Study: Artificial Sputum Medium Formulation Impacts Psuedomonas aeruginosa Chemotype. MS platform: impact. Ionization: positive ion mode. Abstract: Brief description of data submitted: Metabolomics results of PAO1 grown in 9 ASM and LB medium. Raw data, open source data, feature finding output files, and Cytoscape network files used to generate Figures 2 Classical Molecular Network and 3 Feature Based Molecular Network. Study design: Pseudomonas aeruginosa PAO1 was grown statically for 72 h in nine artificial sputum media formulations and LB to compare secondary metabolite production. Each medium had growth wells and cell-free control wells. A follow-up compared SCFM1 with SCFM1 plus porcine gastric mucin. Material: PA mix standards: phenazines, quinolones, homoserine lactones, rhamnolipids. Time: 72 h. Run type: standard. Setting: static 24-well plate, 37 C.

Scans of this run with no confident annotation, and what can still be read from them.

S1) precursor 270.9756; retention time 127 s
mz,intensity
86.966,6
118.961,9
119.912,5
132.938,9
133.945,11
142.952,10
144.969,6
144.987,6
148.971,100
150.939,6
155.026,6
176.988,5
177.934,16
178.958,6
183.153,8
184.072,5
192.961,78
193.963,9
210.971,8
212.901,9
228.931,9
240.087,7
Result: Reads as inorganic or metal-containing ion.

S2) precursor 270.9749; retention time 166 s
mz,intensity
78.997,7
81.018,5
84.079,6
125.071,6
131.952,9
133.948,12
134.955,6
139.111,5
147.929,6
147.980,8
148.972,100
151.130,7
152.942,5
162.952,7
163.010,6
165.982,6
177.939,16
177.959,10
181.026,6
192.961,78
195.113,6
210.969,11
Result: Reads as inorganic or metal-containing ion.

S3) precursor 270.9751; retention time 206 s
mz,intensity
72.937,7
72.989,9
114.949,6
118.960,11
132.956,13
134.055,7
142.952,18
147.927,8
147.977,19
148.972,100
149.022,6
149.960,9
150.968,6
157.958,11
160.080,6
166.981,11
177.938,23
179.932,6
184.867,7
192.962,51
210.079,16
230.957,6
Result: Reads as inorganic or metal-containing ion.

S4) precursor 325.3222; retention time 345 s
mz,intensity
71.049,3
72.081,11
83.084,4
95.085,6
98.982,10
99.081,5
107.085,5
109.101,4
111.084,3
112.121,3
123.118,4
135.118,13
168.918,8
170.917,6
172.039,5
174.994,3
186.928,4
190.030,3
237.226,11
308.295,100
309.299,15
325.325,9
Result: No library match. No formula scored well. Neutral losses: NH3 to 308.295.

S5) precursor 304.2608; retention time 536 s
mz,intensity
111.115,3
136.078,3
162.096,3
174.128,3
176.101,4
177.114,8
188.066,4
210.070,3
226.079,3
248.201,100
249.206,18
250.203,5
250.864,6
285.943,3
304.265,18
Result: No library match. Candidate ion formulas, none certain: C20H34NO+ (33% of fragment height).

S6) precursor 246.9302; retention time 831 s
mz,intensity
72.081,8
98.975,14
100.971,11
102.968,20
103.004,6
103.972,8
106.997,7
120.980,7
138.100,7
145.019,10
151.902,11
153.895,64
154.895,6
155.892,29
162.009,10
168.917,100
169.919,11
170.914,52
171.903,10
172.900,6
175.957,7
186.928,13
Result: Reads as inorganic or metal-containing ion.

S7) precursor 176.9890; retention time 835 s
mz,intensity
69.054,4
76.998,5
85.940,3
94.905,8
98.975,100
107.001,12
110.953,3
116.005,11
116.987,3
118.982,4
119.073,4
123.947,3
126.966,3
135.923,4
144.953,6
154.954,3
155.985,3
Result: Reads as inorganic or metal-containing ion.

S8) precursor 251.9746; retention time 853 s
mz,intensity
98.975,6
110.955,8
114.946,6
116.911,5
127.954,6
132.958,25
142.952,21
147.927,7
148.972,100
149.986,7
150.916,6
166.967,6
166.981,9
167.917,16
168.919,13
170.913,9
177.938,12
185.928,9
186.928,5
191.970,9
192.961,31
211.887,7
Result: Reads as inorganic or metal-containing ion.
